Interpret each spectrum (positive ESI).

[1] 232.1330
  132.084: 5.6
  134.097: 3.9
  135.102: 6.8
  146.095: 4.6
  148.086: 4.4
  158.096: 6.7 C11H12N+
  160.077: 4.4 C10H10NO+
  161.086: 7.2
  162.092: 8.7 C10H12NO+
  174.067: 4.0
  174.092: 7.3 C11H12NO+
  175.097: 10.9
  176.108: 15.5 C11H14NO+
  189.078: 32.8 C11H11NO2+•
  190.086: 7.0 C11H12NO2+
  202.086: 6.8 C12H12NO2+
  203.094: 6.0
  204.102: 100.0 C12H14NO2+
  205.105: 7.6
  217.110: 3.9
  230.140: 4.3
  232.132: 24.0 C14H18NO2+ (precursor)
ID: Ion C14H18NO2+, likely [M+H]+ of C14H17NO2; structure open. Confidence 0.71. Eluted at 10.9 min.
Possible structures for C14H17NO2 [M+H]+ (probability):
- 6-ethoxy-2,2,4-trimethylquinolin-8-one, CCOC1=CC(=O)C2=NC(C)(C)C=C(C)C2=C1 (17%)
- not listed (83%)

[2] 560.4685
  95.087: 5.2
  109.101: 7.5 C8H13+
  149.133: 8.2 C11H17+
  245.224: 5.3
  250.252: 8.3 C17H32N+
  252.268: 17.0 C17H34N+
  262.252: 100.0 C18H32N+
  263.256: 11.8
  264.269: 69.7 C18H34N+
  265.268: 10.4
  280.262: 17.6 C18H34NO+
  281.270: 8.2
  282.279: 32.0 C18H36NO+
  300.289: 5.0 C18H38NO2+
  311.250: 5.9
  471.414: 5.7
  544.503: 11.6
  545.459: 12.9
  548.413: 8.5
ID: Ion formula probably C35H62NO4+. Confidence 0.66. Eluted at 11.0 min.

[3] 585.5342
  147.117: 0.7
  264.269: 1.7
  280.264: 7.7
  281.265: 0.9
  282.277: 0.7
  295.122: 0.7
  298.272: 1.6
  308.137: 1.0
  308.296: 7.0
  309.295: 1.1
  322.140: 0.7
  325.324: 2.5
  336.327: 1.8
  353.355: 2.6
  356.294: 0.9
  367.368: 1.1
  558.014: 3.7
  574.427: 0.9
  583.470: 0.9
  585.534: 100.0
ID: Composition C36H70N2NaO2+; not identified further. This ion alone may not settle the call. Eluted at 11.1 min.

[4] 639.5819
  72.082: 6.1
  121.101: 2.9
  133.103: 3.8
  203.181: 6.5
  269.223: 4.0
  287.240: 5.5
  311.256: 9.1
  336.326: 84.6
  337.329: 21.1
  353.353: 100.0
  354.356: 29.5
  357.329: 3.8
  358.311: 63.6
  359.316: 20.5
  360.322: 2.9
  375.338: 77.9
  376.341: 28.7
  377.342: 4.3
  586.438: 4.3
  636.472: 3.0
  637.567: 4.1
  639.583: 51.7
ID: Formula candidates: C42H75N2O2+ 0.87. Top candidate: [M+H]+ of C42H74N2O2. If C42H75N2O2+: main product ions: 375.338 C24H43N2O+, 358.311 C24H40NO+, 353.353 C22H45N2O+, 336.326 C22H42NO+, 269.223 C15H29N2O2+. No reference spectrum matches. Eluted at 11.1 min.

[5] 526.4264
  159.102: 1.0
  187.100: 1.4
  188.107: 33.2 C12H14NO+
  189.112: 3.2
  189.129: 4.0
  201.115: 3.3
  202.125: 1.3
  216.138: 100.0 C14H18NO+
  217.139: 16.7
  218.119: 11.0
  219.126: 4.7
  234.148: 92.5 C14H20NO2+
  235.152: 14.4
  236.159: 1.4
  523.605: 1.3
  526.427: 5.7 C34H56NO3+ (precursor)
ID: Ion formula probably C34H56NO3+. A better scan would help confirm this. Confidence 0.80. Eluted at 11.1 min.

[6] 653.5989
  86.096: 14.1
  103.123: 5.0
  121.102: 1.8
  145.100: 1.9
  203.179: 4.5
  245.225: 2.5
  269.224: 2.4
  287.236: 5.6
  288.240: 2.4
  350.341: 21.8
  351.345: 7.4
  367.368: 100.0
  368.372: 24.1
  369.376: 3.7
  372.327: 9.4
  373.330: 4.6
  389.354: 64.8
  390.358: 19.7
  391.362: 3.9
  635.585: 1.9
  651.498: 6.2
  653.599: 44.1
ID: Formula candidates: C43H77N2O2+ 0.91. Top candidate: [M+H]+ of C43H76N2O2. If C43H77N2O2+: fragments: 389.354 C25H45N2O+, 372.327 C25H42NO+, 367.368 C23H47N2O+, 350.341 C23H44NO+, 287.236 C20H31O+, 203.179 C15H23+, 103.123 C5H15N2+, 86.096 C5H12N+. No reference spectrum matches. Eluted at 11.2 min.

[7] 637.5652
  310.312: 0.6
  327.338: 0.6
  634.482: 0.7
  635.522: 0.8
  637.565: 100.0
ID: Composition C40H74N2NaO2+; not identified further. This ion alone may not settle the call. Eluted at 11.3 min.

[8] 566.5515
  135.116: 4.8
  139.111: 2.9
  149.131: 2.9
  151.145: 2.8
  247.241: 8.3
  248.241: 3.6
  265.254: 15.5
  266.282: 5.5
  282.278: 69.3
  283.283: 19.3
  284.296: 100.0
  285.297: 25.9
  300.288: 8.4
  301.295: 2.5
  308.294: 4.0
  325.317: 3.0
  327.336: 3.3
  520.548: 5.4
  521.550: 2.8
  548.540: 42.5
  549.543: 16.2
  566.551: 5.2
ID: Composition C36H72NO3+; not identified further. Eluted at 11.3 min.

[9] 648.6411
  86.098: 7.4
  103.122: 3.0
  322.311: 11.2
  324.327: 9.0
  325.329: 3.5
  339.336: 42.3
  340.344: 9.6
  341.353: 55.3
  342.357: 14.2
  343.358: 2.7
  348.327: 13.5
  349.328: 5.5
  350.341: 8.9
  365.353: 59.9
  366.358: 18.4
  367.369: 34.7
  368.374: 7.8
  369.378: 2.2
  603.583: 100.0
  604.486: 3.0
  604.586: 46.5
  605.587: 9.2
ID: Losses from the precursor: C2H7N to 603.583. Formula candidates: C41H82N3O2+ 0.14. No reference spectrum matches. Eluted at 11.3 min.

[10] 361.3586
  122.977: 1.1
  123.092: 12.6 C7H11N2+
  124.095: 2.0
  135.092: 1.4 C8H11N2+
  136.099: 1.5 C8H12N2+•
  346.332: 2.9
  361.358: 100.0 C24H45N2+ (precursor)
ID: Ion C24H45N2+, likely [M]+ of C24H45N2; structure open. Confidence 0.89. Eluted at 11.5 min.
Possible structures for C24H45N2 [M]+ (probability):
- CCCCCCCCCCCCCCCCC[n+]1ccc(N(C)C)cc1 (in silico) (20%)
- not listed (80%)

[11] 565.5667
  72.081: 2.1
  239.236: 1.1
  266.281: 1.5
  280.262: 2.4
  282.276: 1.2
  308.298: 2.3
  309.299: 2.0
  309.327: 2.5
  310.310: 90.1 C20H40NO+
  311.313: 20.1
  312.318: 3.2
  326.307: 1.4
  327.337: 100.0 C20H43N2O+
  328.340: 27.8
  329.346: 2.0
  338.341: 1.3
  355.370: 1.4
  548.541: 1.6
  565.567: 30.2 C36H73N2O2+ (precursor)
ID: Tentatively N-[4-(hexadecanoylamino)butyl]hexadecanamide, CCCCCCCCCCCCCCCC(=O)NCCCCNC(=O)CCCCCCCCCCCCCCC or a related isomer (C36H72N2O2, [M+H]+). Likely class: Fatty Acyls. Confidence 0.69. Eluted at 11.7 min.
Possible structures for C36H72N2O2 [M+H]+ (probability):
- N-[4-(hexadecanoylamino)butyl]hexadecanamide, CCCCCCCCCCCCCCCC(=O)NCCCCNC(=O)CCCCCCCCCCCCCCC (69%)
- N-[2-(hexadecanoylamino)ethyl]octadecanamide, CCCCCCCCCCCCCCCCCC(=O)NCCNC(=O)CCCCCCCCCCCCCCC (4%)
- not listed (27%)

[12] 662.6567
  335.346: 4.5
  336.325: 56.4 C22H42NO+
  337.330: 12.7
  353.353: 100.0 C22H45N2O+
  354.361: 18.9
  355.362: 6.0
  439.207: 4.2
  495.260: 11.3
  551.329: 8.4
  607.393: 4.8
  617.597: 45.5 C40H77N2O2+
  618.602: 33.7
ID: Ion formula probably C42H84N3O2+. Confidence 0.53. Eluted at 11.9 min.

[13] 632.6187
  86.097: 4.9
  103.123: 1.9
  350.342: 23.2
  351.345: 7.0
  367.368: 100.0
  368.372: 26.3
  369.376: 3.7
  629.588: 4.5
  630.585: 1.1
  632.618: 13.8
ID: Tentatively N-[5-[[(Z)-octadec-9-enoyl]amino]pentyl]octadec-9-enamide, CCCCCCCCC=CCCCCCCCC(=O)NCCCCCNC(=O)CCCCCCCC=CCCCCCCCC or a related isomer (C41H78N2O2, [M+H]+). What was isolated is the M+1 isotope of that ion. Confidence 0.51. Eluted at 12.0 min.

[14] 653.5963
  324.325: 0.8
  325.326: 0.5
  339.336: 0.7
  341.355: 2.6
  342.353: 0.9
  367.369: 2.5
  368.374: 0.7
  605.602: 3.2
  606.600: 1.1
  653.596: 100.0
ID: Composition C41H78N2NaO2+; not identified further. This ion alone may not settle the call. Eluted at 12.0 min.

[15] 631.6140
  86.097: 7.3 C5H12N+
  103.123: 2.1
  350.342: 27.1 C23H44NO+
  351.346: 6.2
  367.368: 100.0 C23H47N2O+
  368.372: 27.9
  369.374: 3.0
  628.582: 1.0
  631.614: 25.2 C41H79N2O2+ (precursor)
ID: Tentatively N-[5-[[(Z)-octadec-9-enoyl]amino]pentyl]octadec-9-enamide, CCCCCCCCC=CCCCCCCCC(=O)NCCCCCNC(=O)CCCCCCCC=CCCCCCCCC or a related isomer (C41H78N2O2, [M+H]+). Likely class: Fatty Acyls. Confidence 0.62. Eluted at 12.0 min.
Possible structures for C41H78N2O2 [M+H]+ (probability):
- N-[5-[[(Z)-octadec-9-enoyl]amino]pentyl]octadec-9-enamide, CCCCCCCCC=CCCCCCCCC(=O)NCCCCCNC(=O)CCCCCCCC=CCCCCCCCC (62%)
- not listed (38%)

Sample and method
Source given for the study: food metagenome
Mass spectrometer: maXis
Study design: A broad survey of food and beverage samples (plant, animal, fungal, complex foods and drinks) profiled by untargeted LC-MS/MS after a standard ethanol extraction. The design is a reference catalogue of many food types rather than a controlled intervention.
Setting: solid material, frozen
Food category: food_source_complex
Method: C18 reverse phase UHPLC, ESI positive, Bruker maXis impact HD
Material: Fish_based_zoo
Extract: ethanol-water (19:1)
Data set: GFOP - Food - Beverage - Data set 1
